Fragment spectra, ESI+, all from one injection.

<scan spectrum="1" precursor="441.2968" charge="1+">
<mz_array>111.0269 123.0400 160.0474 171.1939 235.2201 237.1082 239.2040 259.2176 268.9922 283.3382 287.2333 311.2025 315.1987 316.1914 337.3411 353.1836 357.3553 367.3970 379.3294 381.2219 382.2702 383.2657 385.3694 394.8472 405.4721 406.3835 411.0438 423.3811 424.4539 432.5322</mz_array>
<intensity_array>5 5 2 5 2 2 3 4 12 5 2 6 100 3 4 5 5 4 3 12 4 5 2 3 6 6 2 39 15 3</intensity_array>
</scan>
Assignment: Best ion formula, uncertain: C26H42NaO4+. RT = 41.1 min

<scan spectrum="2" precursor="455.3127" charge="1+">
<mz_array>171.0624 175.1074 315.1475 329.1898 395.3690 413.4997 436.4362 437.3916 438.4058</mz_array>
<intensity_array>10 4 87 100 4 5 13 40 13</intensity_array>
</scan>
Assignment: Best ion formula, uncertain: C27H44NaO4+. A better scan would help confirm this. RT = 41.5 min

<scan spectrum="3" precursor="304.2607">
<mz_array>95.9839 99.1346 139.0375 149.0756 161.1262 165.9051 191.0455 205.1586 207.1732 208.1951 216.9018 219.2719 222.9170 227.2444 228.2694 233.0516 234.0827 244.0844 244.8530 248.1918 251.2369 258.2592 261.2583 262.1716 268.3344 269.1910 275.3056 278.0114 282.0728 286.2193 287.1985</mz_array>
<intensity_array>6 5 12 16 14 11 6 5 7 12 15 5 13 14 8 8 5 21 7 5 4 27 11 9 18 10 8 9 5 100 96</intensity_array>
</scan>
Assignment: Composition C18H35NNaO+; not identified further. This ion alone may not settle the call. Some main peaks are unassigned, so the spectrum may be mixed. RT = 41.4 min

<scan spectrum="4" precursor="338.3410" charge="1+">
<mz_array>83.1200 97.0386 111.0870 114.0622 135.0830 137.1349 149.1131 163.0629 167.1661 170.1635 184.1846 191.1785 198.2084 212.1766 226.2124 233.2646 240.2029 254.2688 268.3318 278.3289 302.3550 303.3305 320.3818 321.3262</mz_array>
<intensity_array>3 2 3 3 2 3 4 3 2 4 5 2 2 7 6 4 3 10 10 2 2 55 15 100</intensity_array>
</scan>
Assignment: Best ion formula, uncertain: C22H44NO+. A better scan would help confirm this. Some main peaks are unassigned, so the spectrum may be mixed. RT = 41.3 min

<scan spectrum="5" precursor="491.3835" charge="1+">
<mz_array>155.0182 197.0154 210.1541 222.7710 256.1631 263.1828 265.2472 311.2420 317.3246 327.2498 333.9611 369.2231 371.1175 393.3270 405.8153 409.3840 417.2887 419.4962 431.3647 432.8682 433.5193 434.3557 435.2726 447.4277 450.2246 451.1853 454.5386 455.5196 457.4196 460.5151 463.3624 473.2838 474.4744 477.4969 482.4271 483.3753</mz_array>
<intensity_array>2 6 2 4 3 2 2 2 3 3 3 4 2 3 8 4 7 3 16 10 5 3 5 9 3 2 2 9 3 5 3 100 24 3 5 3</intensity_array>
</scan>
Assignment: Best ion formula, uncertain: C29H51N2O4+. A better scan would help confirm this. Some main peaks are unassigned, so the spectrum may be mixed. RT = 41.8 min

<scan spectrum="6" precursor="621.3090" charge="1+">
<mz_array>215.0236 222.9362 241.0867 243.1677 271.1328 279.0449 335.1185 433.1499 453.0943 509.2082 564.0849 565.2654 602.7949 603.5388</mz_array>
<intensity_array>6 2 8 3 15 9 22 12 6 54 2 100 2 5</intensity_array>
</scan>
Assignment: Composition C33H51O7P2+; not identified further. A better scan would help confirm this. RT = 41.1 min

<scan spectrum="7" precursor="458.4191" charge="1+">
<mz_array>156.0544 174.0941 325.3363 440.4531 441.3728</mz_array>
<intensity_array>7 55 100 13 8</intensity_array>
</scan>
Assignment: Composition C27H56NO4+; not identified further. A better scan would help confirm this. RT = 41.6 min

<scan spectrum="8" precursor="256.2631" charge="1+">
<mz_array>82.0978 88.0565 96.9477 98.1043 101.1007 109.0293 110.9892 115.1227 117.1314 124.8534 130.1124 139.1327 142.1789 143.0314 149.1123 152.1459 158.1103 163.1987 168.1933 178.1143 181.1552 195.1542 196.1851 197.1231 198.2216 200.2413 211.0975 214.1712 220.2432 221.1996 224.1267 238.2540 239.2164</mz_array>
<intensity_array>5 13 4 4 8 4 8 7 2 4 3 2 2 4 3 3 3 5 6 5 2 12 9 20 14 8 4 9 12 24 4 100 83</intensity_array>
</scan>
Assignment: Composition C16H34NO+; not identified further. Some main peaks are unassigned, so the spectrum may be mixed. RT = 41.8 min

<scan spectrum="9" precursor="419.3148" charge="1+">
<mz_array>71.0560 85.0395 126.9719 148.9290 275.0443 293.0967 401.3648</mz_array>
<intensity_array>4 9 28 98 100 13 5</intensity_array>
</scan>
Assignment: Composition C26H43O4+; not identified further. A better scan would help confirm this. Some main peaks are unassigned, so the spectrum may be mixed. RT = 41.8 min

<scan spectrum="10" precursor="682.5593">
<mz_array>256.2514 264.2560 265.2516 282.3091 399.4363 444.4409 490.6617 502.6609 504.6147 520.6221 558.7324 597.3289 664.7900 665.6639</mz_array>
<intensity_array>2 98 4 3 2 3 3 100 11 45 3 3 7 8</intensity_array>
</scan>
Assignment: Composition C40H76NO7+; not identified further. A better scan would help confirm this. Some main peaks are unassigned, so the spectrum may be mixed. RT = 41.7 min

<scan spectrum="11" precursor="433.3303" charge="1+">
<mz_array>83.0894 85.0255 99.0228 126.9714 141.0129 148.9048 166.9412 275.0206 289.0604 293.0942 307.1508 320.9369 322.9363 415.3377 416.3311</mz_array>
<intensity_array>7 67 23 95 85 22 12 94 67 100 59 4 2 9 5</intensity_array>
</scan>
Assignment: Best ion formula, uncertain: C27H45O4+. A better scan would help confirm this. Some main peaks are unassigned, so the spectrum may be mixed. RT = 41.1 min

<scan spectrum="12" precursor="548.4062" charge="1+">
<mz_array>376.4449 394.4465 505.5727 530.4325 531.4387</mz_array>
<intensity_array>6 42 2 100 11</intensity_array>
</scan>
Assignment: Best ion formula, uncertain: C29H59NO6P+. A better scan would help confirm this. Some main peaks are unassigned, so the spectrum may be mixed. RT = 41.4 min

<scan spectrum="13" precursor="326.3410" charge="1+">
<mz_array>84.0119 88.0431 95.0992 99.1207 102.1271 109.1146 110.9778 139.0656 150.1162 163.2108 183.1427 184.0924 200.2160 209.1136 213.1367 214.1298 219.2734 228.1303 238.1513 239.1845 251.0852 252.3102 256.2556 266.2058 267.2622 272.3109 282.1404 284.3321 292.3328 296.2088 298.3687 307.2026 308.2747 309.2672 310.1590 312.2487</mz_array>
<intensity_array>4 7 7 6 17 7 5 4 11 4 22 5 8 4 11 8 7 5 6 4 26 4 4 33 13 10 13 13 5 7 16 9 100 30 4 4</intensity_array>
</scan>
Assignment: Best ion formula, uncertain: C21H44NO+. Some main peaks are unassigned, so the spectrum may be mixed. RT = 41.8 min

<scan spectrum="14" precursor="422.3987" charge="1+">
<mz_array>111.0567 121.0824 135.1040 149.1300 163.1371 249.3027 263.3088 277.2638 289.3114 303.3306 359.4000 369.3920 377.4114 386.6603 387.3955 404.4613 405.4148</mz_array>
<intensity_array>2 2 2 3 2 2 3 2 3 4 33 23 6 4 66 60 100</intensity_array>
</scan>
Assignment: Best ion formula, uncertain: C27H52NO2+. A better scan would help confirm this. Some main peaks are unassigned, so the spectrum may be mixed. RT = 41.2 min

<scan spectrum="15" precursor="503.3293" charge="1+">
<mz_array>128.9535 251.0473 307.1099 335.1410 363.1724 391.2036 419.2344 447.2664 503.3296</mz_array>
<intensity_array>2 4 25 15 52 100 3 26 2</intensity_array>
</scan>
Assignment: Tentatively bis(2,4-ditert-butylphenyl) ethyl phosphate, CCOP(=O)(Oc1ccc(C(C)(C)C)cc1C(C)(C)C)Oc1ccc(C(C)(C)C)cc1C(C)(C)C (C30H47O4P, [M+H]+). Class: Organic phosphoric acids and derivatives. RT = 41.4 min.
Annotated peaks: 307.1099 C16H20O4P+ loss of C14H28; 335.1410 C18H24O4P+ loss of C12H24; 363.1724 C20H28O4P+ loss of C10H20; 391.2036 C22H32O4P+ loss of C8H16; 447.2664 C26H40O4P+ loss of C4H8; 503.3296 precursor
Ranked candidates for C30H47O4P [M+H]+: bis(2,4-ditert-butylphenyl) ethyl phosphate, CCOP(=O)(Oc1ccc(C(C)(C)C)cc1C(C)(C)C)Oc1ccc(C(C)(C)C)cc1C(C)(C)C: 0.66; not listed: 0.34

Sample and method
Organism or sample type: Homo sapiens
Instrument: LTQ Orbitrap Velos
Run details: treatment: MERS-CoV delta35 mutant infection; time: 24 hours; material: Calu-3 2B4 cells; method: lipidomics, positive mode
Data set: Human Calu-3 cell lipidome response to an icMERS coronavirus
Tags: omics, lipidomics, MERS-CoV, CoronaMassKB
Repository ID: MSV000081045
